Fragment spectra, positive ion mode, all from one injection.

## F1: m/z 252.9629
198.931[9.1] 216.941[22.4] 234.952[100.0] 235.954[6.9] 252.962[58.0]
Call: Likely inorganic or metal-containing ion. Eluted at 2.6 min.

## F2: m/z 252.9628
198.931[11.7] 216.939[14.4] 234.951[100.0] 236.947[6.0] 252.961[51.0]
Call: Likely inorganic or metal-containing ion. Eluted at 2.7 min.

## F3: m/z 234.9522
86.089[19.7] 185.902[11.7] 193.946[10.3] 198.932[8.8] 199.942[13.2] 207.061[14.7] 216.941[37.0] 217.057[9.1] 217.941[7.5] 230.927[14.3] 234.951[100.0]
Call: Losses from the precursor: H2O to 216.941, 2 H2O to 198.932. Eluted at 2.7 min.

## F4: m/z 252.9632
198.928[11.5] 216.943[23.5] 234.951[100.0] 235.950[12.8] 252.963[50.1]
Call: Likely inorganic or metal-containing ion. Eluted at 2.7 min.

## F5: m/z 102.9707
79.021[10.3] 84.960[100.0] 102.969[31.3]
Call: Likely inorganic or metal-containing ion. This scan alone may not settle the call. Eluted at 2.8 min.

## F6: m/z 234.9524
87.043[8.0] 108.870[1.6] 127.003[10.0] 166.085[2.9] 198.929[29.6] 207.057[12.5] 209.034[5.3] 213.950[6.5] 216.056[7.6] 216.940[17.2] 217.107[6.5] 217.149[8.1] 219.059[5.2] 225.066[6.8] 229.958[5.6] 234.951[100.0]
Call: Losses from the precursor: H2O to 216.940. Eluted at 2.8 min.

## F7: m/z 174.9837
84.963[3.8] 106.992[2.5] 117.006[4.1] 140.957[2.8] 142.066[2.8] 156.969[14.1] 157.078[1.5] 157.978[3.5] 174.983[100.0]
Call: Likely inorganic or metal-containing ion. This scan alone may not settle the call. Eluted at 2.8 min.

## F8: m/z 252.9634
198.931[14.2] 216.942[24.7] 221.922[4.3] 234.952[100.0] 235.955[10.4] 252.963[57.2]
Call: Likely inorganic or metal-containing ion. Eluted at 2.8 min.

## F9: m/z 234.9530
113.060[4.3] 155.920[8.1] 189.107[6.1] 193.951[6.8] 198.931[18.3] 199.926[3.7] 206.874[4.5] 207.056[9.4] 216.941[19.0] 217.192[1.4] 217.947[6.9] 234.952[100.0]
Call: Losses from the precursor: H2O to 216.941, 2 H2O to 198.931. Eluted at 2.8 min.

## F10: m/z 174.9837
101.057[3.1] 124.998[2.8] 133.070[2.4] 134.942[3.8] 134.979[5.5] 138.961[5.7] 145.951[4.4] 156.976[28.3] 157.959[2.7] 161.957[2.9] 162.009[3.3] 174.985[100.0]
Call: Likely inorganic or metal-containing ion. This scan alone may not settle the call. Eluted at 2.8 min.

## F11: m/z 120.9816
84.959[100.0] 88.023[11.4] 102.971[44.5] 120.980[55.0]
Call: Likely inorganic or metal-containing ion. This scan alone may not settle the call. Eluted at 2.8 min.

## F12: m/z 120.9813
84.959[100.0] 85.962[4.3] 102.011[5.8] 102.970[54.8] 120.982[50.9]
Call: Likely inorganic or metal-containing ion. This scan alone may not settle the call. Eluted at 2.9 min.

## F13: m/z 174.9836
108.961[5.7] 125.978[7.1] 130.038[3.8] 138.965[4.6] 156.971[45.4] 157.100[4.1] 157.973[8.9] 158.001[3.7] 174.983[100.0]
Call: Likely inorganic or metal-containing ion. This scan alone may not settle the call. Eluted at 2.9 min.

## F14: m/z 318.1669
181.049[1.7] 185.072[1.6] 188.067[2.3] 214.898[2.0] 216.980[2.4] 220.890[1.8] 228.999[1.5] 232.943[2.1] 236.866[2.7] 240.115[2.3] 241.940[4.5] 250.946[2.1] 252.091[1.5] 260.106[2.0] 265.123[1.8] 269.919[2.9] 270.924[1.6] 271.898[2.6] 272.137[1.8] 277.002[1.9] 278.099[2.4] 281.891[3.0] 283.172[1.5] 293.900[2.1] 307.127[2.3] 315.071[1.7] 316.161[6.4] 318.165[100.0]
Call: Best ion formula, uncertain: C16H25NNaO4+. This ion alone may not settle the call. Eluted at 2.9 min.

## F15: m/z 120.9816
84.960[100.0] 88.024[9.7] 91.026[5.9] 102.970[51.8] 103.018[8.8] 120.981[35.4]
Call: Losses from the precursor: H2O to 102.970, 2 H2O to 84.960. Eluted at 2.9 min.

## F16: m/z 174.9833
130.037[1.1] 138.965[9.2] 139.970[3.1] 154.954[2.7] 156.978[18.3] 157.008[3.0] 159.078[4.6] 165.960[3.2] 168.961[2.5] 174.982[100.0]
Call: Likely inorganic or metal-containing ion. This scan alone may not settle the call. Eluted at 3.0 min.

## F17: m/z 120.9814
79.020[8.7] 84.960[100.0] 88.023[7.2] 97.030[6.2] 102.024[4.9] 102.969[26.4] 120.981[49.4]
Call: Likely inorganic or metal-containing ion. This scan alone may not settle the call. Eluted at 3.1 min.

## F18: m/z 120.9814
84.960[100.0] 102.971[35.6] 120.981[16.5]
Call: Likely inorganic or metal-containing ion. This scan alone may not settle the call. Eluted at 3.2 min.

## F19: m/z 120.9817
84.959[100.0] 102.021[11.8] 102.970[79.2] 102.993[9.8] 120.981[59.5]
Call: Likely inorganic or metal-containing ion. This scan alone may not settle the call. Eluted at 4.1 min.

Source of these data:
Organism: Homo sapiens
Mass spectrometer: maXis
Preparation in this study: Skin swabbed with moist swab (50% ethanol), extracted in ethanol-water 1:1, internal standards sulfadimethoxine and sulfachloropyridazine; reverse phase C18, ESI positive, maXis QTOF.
Sample metadata: material: facial skin swab; clinical group: healthy; extract: ethanol-water 1:1; method: C18 reverse phase, ESI positive, maXis
Study: Shiseido skin samples
Tags: skin, beauty products
Accession: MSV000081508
